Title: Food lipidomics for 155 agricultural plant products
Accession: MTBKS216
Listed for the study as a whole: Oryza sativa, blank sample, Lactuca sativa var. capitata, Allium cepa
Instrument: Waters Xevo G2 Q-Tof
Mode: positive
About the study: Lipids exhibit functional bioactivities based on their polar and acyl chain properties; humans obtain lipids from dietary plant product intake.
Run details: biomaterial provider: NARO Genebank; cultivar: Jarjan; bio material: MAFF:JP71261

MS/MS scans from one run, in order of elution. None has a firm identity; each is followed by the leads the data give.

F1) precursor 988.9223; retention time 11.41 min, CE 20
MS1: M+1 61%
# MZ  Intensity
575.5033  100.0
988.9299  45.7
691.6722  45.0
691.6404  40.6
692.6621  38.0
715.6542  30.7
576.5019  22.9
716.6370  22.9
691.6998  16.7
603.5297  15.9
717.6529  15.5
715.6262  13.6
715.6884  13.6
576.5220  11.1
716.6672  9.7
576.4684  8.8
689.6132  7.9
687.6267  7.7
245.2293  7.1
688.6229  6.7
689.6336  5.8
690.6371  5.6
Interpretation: The ion is C63H122NO6+.

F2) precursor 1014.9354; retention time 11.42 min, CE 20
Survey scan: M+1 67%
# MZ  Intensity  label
601.5176  100.0  C39H69O4+
1014.9224  73.3
715.6621  64.3  C47H87O4+
717.6779  50.8  C47H89O4+
717.6450  42.9
602.5151  42.5  C38H68NO4+
716.6776  34.2  C43H90NO6+
718.6631  29.7
716.6434  23.0
603.4986  15.3  C38H67O5+
603.5297  12.9
265.2534  7.0  C18H33O+
719.6887  6.5  C47H91O4+
687.6176  5.8
109.1034  5.7
630.5446  5.6  C40H72NO4+
339.2886  5.4  C21H39O3+
704.4909  5.4
263.2418  5.4
265.2223  5.1
245.2248  4.3  C18H29+
998.9380  3.8
Interpretation: The ion is C65H124NO6+. This scan alone may not settle the call.

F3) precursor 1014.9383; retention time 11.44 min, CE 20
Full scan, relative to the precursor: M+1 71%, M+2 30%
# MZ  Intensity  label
601.5159  100.0  C39H69O4+
715.6542  93.3
717.6649  85.7  C46H87NO4+•
716.6408  37.2
601.5391  35.0  C36H73O6+
718.6830  27.6
602.5050  22.6
718.6578  22.2
602.5364  20.9  C35H72NO6+
716.6759  17.8  C43H90NO6+
719.6852  12.8
997.9033  9.7
603.5300  8.0
264.2593  5.5
163.1437  5.4
263.2405  5.1
135.1190  5.0
265.2471  4.8
718.7698  4.8
217.2052  4.5
246.2469  3.9
997.8643  3.2
Interpretation: The ion is C65H124NO6+. This scan alone may not settle the call.

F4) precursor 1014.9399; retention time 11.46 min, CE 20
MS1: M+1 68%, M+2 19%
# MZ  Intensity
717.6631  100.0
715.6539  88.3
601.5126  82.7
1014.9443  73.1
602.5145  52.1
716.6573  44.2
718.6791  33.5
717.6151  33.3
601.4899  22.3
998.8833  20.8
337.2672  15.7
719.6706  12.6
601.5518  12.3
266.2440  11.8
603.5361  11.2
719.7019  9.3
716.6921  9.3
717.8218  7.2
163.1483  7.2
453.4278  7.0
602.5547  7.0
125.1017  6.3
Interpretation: The ion is C65H124NO6+.

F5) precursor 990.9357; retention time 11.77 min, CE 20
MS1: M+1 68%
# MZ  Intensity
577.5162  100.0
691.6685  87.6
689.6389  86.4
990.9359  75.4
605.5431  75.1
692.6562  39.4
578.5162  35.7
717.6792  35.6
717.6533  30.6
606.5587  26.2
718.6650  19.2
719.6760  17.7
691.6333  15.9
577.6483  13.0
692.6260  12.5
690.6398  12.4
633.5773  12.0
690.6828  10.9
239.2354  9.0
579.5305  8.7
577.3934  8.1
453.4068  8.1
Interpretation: The ion is C63H124NO6+.

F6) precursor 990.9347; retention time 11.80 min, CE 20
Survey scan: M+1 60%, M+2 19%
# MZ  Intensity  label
691.6552  100.0  C45H87O4+
717.6759  89.1  C47H89O4+
689.6473  41.7  C45H85O4+
692.6572  41.4
990.9411  41.3  precursor
578.5211  37.8
577.5335  33.2
577.5076  30.9  C36H67NO4+•
718.6645  29.6
605.5690  26.1
690.6576  23.8
605.5370  21.4  C38H71NO4+•
606.5427  19.5  C38H72NO4+
718.6946  14.9
692.6913  12.4  C45H90NO3+
719.6802  7.7
751.4392  6.6
634.5859  5.9
717.5930  5.6
494.3787  5.1
719.6398  4.5
717.7267  4.1
Interpretation: Best ion formula, uncertain: C63H124NO6+.

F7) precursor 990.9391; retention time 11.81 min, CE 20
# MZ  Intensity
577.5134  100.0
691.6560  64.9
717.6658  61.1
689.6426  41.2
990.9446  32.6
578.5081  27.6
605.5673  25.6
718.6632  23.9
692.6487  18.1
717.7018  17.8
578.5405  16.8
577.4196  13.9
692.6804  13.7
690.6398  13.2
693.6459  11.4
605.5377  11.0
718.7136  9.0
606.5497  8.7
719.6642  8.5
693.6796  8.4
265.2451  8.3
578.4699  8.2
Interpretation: The ion is C63H124NO6+. This scan alone may not settle the call.

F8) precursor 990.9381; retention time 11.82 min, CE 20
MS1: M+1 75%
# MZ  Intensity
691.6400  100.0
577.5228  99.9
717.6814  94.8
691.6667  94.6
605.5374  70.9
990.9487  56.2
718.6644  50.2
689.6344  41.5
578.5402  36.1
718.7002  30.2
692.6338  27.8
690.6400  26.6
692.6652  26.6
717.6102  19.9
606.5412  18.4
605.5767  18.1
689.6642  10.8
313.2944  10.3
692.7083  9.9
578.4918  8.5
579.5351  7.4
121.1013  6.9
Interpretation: The ion is C63H124NO6+.
